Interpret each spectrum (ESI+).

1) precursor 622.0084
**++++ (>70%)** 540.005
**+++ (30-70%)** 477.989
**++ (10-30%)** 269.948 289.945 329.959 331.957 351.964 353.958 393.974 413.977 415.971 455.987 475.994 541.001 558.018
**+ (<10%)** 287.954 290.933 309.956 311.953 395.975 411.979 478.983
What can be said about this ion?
Likely inorganic or metal-containing ion. This scan alone may not settle the call. Observed at 265 s.

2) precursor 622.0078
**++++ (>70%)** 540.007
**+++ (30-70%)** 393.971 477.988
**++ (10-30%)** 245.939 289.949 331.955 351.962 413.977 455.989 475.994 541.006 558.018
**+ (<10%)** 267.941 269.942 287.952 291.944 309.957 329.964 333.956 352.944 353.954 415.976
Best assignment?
Likely inorganic or metal-containing ion. This scan alone may not settle the call. Observed at 342 s.

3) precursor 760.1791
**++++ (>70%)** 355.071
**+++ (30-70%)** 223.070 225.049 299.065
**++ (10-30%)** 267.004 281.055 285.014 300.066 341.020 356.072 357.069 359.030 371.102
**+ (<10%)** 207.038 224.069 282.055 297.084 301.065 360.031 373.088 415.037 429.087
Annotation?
Likely siloxane background ion. This scan alone may not settle the call. Observed at 710 s.

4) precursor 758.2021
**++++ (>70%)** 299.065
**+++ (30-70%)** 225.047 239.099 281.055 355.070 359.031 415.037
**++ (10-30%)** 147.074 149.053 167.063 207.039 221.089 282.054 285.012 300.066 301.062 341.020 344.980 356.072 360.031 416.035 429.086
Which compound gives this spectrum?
Likely siloxane background ion. Observed at 716 s.

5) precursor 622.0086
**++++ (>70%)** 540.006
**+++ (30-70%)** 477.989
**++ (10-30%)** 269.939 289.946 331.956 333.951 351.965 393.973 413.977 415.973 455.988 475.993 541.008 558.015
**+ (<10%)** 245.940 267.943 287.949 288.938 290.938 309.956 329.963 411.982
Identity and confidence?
Likely inorganic or metal-containing ion. This scan alone may not settle the call. Observed at 800 s.

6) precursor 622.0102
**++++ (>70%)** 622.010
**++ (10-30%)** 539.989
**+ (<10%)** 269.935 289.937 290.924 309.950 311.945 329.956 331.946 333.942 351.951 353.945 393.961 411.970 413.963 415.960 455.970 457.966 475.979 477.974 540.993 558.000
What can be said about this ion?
Likely inorganic or metal-containing ion. Observed at 842 s.

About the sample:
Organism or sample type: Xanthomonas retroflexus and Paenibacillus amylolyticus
Instrument: microTOF LC
Treatment: co-culture interaction zone
Extract: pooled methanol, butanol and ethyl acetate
Medium: 50% tryptic soy agar
Time: 48 h
Title: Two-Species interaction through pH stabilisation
Tags: Metabolomics, Bacteria
